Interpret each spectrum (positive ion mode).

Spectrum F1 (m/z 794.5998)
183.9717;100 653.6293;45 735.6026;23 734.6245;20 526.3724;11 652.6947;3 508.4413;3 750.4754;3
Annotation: Ion formula probably C46H85NO7P+. This scan alone may not settle the call. Much of the strong signal is not assigned to this ion. Observed at 57.7 min.

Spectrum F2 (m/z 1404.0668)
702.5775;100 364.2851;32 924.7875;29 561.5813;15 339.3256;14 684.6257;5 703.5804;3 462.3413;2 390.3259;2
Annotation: Ion formula probably C78H153N2O14P2+. Another ion of the same compound would help confirm this. Much of the strong signal is not assigned to this ion. Observed at 57.7 min.

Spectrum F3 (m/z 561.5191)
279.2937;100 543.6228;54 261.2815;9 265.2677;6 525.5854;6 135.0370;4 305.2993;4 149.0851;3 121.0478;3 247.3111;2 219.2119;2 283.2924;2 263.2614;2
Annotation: Ion formula probably C37H69O3+. This scan alone may not settle the call. Much of the strong signal is not assigned to this ion. Observed at 57.8 min.

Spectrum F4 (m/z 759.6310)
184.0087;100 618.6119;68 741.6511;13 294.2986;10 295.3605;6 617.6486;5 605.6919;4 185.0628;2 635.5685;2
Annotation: Ion formula probably C43H88N2O6P+. This scan alone may not settle the call. Observed at 57.9 min.

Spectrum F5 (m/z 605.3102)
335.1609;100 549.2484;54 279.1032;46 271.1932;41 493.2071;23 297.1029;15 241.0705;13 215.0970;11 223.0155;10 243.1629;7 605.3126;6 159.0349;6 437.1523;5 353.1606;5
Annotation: The ion is C33H51O6P2+. This scan alone may not settle the call. Observed at 58.0 min.

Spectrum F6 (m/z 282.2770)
282.2779;100(precursor) 247.2411;32(C18H31+ (H2O + NH3 lost)) 265.2518;29(C18H33O+ (NH3 lost)) 97.1006;11(C7H13+ (C11H23NO lost)) 135.1164;10(C10H15+ (C8H21NO lost)) 114.0908;9(C6H12NO+ (C12H24 lost)) 149.1320;9(C11H17+ (C7H19NO lost)) 111.1163;8(C8H15+ (C10H21NO lost)) 128.1065;7(C7H14NO+ (C11H22 lost)) 95.0849;7(C7H11+ (C11H25NO lost)) 163.1476;6 109.1007;6(C8H13+ (C10H23NO lost)) 121.1007;6(C9H13+ (C9H23NO lost)) 142.1222;6(C8H16NO+ (C10H20 lost))
Annotation: Tentatively the lipid FA 18:1 amide (C18H35NO, [M+H]+). Estimated probability 0.61. Observed at 58.0 min.

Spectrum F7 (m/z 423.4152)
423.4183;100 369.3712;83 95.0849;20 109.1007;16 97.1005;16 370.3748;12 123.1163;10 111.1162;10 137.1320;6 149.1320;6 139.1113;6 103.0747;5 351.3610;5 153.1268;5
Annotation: Small ions: 153.1268 C10H17O+, 149.1320 C11H17+, 139.1113 C9H15O+, 137.1320 C10H17+, 123.1163 C9H15+, 111.1162 C8H15+, 109.1007 C8H13+, 103.0747 C5H11O2+, 97.1005 C7H13+, 95.0849 C7H11+. Candidate ion formulas, none certain: C28H55O2+ (94% of fragment height). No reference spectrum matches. Observed at 58.1 min.

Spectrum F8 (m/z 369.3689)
103.0748;100(C5H11O2+) 97.1005;60(C7H13+) 95.0849;51(C7H11+) 135.1164;50(C10H15+) 121.1007;45(C9H13+) 149.1320;40(C11H17+) 117.0906;40(C6H13O2+) 109.1007;40(C8H13+) 369.3691;35(precursor) 125.0956;35(C8H13O+) 139.1113;33(C9H15O+) 163.1477;28(C12H19+) 107.0850;28(C8H11+) 153.1268;26(C10H17O+)
Annotation: Ion formula probably C24H49O2+. Likely class: Fatty Acyls. Estimated probability 0.89. Observed at 58.1 min.

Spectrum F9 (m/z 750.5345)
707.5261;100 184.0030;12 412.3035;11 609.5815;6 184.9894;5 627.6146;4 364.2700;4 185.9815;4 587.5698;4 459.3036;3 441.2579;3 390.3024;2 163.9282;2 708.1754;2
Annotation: The ion is C41H78NNaO7P+. This scan alone may not settle the call. Observed at 58.1 min.

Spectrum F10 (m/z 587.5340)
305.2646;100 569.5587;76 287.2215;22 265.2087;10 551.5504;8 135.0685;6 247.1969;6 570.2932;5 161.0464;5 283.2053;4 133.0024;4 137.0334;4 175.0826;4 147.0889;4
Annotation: Ion formula probably C39H71O3+. This scan alone may not settle the call. Much of the strong signal is not assigned to this ion. Observed at 58.1 min.

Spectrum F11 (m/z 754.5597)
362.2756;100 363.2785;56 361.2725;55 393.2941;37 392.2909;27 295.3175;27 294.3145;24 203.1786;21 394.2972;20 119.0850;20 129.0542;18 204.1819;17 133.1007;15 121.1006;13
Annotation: Small ions: 133.1007 C10H13+, 129.0542 C6H9O3+, 121.1006 C9H13+, 119.0850 C9H11+. No formula scored well. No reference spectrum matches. Observed at 58.5 min.

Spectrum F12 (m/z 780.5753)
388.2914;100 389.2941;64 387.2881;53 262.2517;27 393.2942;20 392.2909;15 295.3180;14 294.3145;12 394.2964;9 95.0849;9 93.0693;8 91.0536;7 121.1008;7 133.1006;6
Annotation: Ion formula probably C45H81NO7P+. What was isolated is the M+2 isotope of that ion. Estimated probability 0.80. Observed at 58.5 min.

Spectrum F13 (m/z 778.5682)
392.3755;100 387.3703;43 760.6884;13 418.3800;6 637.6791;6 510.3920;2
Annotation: The ion is C45H81NO7P+. This scan alone may not settle the call. Much of the strong signal is not assigned to this ion. Observed at 58.7 min.

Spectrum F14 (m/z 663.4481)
495.2643;100(C30H40O4P+ (C12H24 lost)) 551.3264;83(C34H48O4P+ (C8H16 lost)) 607.3890;26(C38H56O4P+ (C4H8 lost)) 439.2021;13(C26H32O4P+) 663.4525;3(precursor)
Annotation: [M+H]+ of C42H63O4P; probably Tris(2,4-di-tert-butylphenyl)phosphate, CC(C)(C)c1ccc(OP(=O)(Oc2ccc(C(C)(C)C)cc2C(C)(C)C)Oc2ccc(C(C)(C)C)cc2C(C)(C)C)c(C(C)(C)C)c1 or a near isomer. Likely class: Organic phosphoric acids and derivatives. Estimated probability 0.75. Observed at 58.7 min.
Possible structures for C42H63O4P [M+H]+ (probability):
Tris(2,4-di-tert-butylphenyl)phosphate, CC(C)(C)c1ccc(OP(=O)(Oc2ccc(C(C)(C)C)cc2C(C)(C)C)Oc2ccc(C(C)(C)C)cc2C(C)(C)C)c(C(C)(C)C)c1 (40%)
tris(3,5-ditert-butylphenyl) phosphate, CC(C)(C)c1cc(OP(=O)(Oc2cc(C(C)(C)C)cc(C(C)(C)C)c2)Oc2cc(C(C)(C)C)cc(C(C)(C)C)c2)cc(C(C)(C)C)c1 (4%)
not listed (56%)

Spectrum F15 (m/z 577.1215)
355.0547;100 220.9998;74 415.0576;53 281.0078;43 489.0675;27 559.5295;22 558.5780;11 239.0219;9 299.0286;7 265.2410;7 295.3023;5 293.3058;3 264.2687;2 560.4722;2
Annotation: Reads as siloxane background ion. This scan alone may not settle the call. Estimated probability 0.93. Observed at 58.8 min.

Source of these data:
Organism or sample type: Homo sapiens
Acquired on: LTQ Orbitrap Velos
Run details: treatment: icMERS-CoV infection; time: 3 hours; material: Calu-3 2B4 cells; method: lipidomics, positive mode
Dataset: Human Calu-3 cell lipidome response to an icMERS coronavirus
